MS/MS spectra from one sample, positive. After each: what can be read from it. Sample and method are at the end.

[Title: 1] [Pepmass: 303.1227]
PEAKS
(108.0899,38)
(137.0603,999) C8H9O2+ (loss of C9H10O3)
(138.0652,145)
(168.0726,43)
(241.2014,34)
(269.1370,43)
(273.1165,132)
(285.1136,32)
(301.1369,57)
(303.1250,36) precursor
Annotation: Likely formula C17H18O5 ([M+H]+, ion C17H19O5+). RT = 2.2 min

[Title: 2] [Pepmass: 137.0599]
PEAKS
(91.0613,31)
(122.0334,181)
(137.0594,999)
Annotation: Ion formula C8H9O2+; adduct and structure open. A better scan would help confirm this. RT = 2.2 min

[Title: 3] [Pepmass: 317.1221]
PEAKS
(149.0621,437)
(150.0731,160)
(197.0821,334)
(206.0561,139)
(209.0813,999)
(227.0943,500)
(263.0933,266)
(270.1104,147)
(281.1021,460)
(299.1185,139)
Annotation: Tentative composition C14H21O8+. A better scan would help confirm this. Some main peaks are unassigned, so the spectrum may be mixed. RT = 2.2 min

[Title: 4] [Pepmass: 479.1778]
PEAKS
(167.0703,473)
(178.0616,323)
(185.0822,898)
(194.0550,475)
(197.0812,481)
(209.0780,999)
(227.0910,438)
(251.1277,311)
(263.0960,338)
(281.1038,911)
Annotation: Ion formula C20H31O13+; adduct and structure open. A better scan would help confirm this. RT = 2.2 min

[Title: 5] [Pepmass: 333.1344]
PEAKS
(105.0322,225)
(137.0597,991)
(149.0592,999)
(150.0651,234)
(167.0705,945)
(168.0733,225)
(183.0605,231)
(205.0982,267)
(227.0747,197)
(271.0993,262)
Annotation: Tentative composition C18H21O6+. RT = 2.2 min

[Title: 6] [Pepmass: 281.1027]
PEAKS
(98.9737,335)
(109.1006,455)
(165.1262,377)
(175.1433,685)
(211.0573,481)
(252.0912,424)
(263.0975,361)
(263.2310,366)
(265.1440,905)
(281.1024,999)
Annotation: Tentative composition C14H17O6+. A better scan would help confirm this. RT = 2.3 min

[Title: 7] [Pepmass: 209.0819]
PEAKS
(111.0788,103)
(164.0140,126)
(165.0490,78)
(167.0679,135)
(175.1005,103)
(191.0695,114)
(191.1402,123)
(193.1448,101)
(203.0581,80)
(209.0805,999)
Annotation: Tentative composition C11H13O4+. A better scan would help confirm this. RT = 2.3 min

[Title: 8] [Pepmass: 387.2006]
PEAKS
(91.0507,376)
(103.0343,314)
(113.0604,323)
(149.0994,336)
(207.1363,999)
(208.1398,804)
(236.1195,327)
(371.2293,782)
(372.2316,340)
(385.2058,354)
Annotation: Tentative composition C19H31O8+. Some main peaks are unassigned, so the spectrum may be mixed. RT = 2.4 min

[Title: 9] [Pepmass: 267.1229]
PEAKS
(130.1036,70)
(141.0914,66) C8H13O2+ (loss of C6H6O3)
(152.0785,74)
(159.0816,124)
(178.0853,76)
(209.1109,81)
(219.1009,127) C13H15O3+ (loss of CH4O2)
(249.1122,999) C14H17O4+ (loss of H2O)
(250.1187,143)
(267.1220,143) precursor
Annotation: Tentative composition C14H19O5+. RT = 2.4 min

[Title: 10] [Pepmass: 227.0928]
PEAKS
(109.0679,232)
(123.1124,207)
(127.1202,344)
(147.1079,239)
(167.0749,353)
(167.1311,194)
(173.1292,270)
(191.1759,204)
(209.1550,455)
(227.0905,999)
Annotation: Tentative composition C11H15O5+. A better scan would help confirm this. Some main peaks are unassigned, so the spectrum may be mixed. RT = 2.4 min

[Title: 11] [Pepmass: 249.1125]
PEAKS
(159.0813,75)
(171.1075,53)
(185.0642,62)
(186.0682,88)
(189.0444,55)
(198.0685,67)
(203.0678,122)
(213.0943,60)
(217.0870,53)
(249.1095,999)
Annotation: Tentative composition C14H17O4+. RT = 2.4 min

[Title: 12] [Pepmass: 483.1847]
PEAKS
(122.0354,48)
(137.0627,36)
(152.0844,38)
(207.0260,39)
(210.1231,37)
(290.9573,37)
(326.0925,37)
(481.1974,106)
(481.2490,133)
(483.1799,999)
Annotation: Tentative composition C21H32NaO11+. This ion alone may not settle the call. RT = 2.4 min

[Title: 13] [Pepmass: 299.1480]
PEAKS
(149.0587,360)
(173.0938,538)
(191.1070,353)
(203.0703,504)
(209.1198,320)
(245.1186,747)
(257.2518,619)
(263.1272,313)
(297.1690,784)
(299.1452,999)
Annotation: Mass differences fit 2 H2O to 263.1272. RT = 2.5 min

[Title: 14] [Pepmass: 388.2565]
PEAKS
(133.0858,338) C6H13O3+
(163.1142,137)
(164.1135,126)
(181.0501,117) C9H9O4+
(207.1430,219)
(221.1422,155)
(317.1960,118) C16H29O6+ (loss of H9NO3)
(371.2298,999) C16H35O9+ (loss of NH3)
(372.2303,245)
(388.2555,807) precursor
Annotation: Tentatively Octaethylene glycol, OCCOCCOCCOCCOCCOCCOCCOCCO (C16H34O9, [M+NH4]+). A better scan would help confirm this. RT = 2.5 min.
Candidates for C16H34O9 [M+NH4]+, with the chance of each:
- Octaethylene glycol, OCCOCCOCCOCCOCCOCCOCCOCCO, p=0.70
- none of these, p=0.30

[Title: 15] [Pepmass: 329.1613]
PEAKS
(107.0494,999) C7H7O+
(149.0951,304) C10H13O+ (loss of C6H12O6)
(163.0754,201) C10H11O2+ (loss of C6H14O5)
(173.0614,330)
(173.0933,122)
(175.0383,258) C10H7O3+ (loss of C6H18O4)
(199.1424,124)
(211.0770,157)
(327.0854,433)
(327.1392,129)
Annotation: Likely formula C16H24O7 ([M+H]+, ion C16H25O7+). A better scan would help confirm this. RT = 2.5 min.
Candidates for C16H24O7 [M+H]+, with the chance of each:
- Rhododendrin, CC(CCc1ccc(O)cc1)OC1OC(CO)C(O)C(O)C1O, p=0.31
- CC(O)CCc1ccc(OC2OC(CO)C(O)C(O)C2O)cc1, p=0.04
- none of these, p=0.65

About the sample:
Organism: Homo sapiens
Mass spectrometer: maXis
Preparation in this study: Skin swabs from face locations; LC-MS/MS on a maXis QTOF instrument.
Treatment: Colgate facial cleanser
Material: facial skin swab
Time: day 14, 24 hours after use
Dataset: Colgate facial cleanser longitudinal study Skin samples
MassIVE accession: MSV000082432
